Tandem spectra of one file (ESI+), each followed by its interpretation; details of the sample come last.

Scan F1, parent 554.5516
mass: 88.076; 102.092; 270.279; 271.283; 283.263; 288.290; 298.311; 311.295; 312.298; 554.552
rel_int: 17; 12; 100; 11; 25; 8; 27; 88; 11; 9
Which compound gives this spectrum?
Fragments with one fitting formula: 102.092 C5H12NO+, 88.076 C4H10NO+. Formula: undetermined. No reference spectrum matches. RT 467 s.

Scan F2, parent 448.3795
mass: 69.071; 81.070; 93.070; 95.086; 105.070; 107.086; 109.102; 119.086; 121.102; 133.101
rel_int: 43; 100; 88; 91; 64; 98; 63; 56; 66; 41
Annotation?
Fragments with one fitting formula: 119.086 C9H11+, 109.102 C8H13+, 107.086 C8H11+, 105.070 C8H9+, 95.086 C7H11+, 93.070 C7H9+, 81.070 C6H9+. Formula: undetermined. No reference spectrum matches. RT 470 s.

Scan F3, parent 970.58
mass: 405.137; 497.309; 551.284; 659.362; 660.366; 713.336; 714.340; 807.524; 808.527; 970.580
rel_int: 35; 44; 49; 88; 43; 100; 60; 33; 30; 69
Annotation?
Formula: undetermined. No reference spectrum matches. RT 471 s.

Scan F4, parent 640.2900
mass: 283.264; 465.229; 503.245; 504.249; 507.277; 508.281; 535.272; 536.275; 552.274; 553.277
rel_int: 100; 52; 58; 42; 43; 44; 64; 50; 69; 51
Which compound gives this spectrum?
Formula: undetermined. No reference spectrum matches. RT 472 s.

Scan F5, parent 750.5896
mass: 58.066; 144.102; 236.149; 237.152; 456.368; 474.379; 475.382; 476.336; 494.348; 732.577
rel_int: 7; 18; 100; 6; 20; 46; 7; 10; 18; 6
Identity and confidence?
Fragments with one fitting formula: 144.102 C7H14NO2+, 58.066 C3H8N+. Formula: undetermined. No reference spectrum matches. RT 482 s.

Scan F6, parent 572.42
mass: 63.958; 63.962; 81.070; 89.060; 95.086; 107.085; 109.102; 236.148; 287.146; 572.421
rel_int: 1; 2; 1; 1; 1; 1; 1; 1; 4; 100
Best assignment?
Fragments with one fitting formula: 109.102 C8H13+, 107.085 C8H11+, 95.086 C7H11+, 89.060 C4H9O2+, 81.070 C6H9+. Formula: undetermined. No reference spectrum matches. RT 502 s.

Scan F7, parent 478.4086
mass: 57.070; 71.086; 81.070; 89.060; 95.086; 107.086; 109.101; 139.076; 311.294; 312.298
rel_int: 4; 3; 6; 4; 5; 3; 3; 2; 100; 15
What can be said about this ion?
Fragments with one fitting formula: 95.086 C7H11+, 81.070 C6H9+. Formula: undetermined. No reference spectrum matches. RT 503 s.

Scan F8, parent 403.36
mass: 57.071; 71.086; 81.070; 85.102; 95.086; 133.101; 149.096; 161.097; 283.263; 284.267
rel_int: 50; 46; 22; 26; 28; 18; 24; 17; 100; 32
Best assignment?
Fragments with one fitting formula: 149.096 C10H13O+, 95.086 C7H11+, 85.102 C6H13+, 81.070 C6H9+, 71.086 C5H11+. Formula: undetermined. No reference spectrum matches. RT 503 s.

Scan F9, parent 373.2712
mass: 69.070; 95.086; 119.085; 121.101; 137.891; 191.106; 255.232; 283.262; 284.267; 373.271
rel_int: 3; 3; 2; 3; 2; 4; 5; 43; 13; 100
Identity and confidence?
Fragments with one fitting formula: 119.085 C9H11+, 95.086 C7H11+, 69.070 C5H9+. Formula: undetermined. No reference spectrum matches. RT 519 s.

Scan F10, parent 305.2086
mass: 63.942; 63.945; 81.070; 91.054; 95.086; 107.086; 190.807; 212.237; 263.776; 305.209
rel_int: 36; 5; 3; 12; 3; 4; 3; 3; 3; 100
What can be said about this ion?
Fragments with one fitting formula: 107.086 C8H11+, 95.086 C7H11+, 91.054 C7H7+, 81.070 C6H9+. Formula: undetermined. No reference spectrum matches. RT 519 s.

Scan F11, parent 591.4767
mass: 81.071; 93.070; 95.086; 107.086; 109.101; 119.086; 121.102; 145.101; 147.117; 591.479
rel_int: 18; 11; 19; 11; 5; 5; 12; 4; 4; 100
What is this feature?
Fragments with one fitting formula: 119.086 C9H11+, 109.101 C8H13+, 107.086 C8H11+, 93.070 C7H9+, 81.071 C6H9+. Formula: undetermined. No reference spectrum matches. RT 520 s.

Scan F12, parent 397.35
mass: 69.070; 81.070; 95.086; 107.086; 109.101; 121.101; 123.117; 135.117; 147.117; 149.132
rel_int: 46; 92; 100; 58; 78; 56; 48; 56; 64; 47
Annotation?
Fragments with one fitting formula: 149.132 C11H17+, 123.117 C9H15+, 109.101 C8H13+, 107.086 C8H11+, 95.086 C7H11+, 81.070 C6H9+, 69.070 C5H9+. Formula: undetermined. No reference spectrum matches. RT 521 s.

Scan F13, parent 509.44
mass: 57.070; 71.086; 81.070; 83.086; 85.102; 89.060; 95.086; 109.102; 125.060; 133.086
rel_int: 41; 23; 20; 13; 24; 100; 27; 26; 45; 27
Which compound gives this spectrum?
Ion formula probably C31H58NO4+. The selected precursor is its M+1 isotope peak. RT 526 s.

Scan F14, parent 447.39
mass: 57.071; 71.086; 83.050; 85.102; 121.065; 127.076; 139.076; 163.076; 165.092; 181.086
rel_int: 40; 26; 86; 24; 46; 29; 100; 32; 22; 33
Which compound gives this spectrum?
Fragments with one fitting formula: 165.092 C10H13O2+, 139.076 C8H11O2+, 127.076 C7H11O2+, 121.065 C8H9O+, 85.102 C6H13+. Formula: undetermined. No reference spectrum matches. RT 526 s.

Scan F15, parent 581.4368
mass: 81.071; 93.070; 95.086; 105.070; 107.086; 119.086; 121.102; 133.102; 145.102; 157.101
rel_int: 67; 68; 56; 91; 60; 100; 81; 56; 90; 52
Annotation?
Fragments with one fitting formula: 157.101 C12H13+, 119.086 C9H11+, 107.086 C8H11+, 105.070 C8H9+, 95.086 C7H11+, 93.070 C7H9+, 81.071 C6H9+. Formula: undetermined. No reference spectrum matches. RT 528 s.

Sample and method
Organism or sample type: Euphorbiaceae
Acquired on: Q-Exactive Plus
Preparation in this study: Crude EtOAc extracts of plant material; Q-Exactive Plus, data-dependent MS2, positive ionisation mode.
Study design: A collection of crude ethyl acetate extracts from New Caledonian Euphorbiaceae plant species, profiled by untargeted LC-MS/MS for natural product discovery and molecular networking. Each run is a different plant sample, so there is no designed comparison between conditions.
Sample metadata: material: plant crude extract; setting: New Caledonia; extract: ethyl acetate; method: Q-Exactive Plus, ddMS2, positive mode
Project: New Caledonian Euphorbiaceae part1
Keywords: euphorbiaceae, new-caledonia
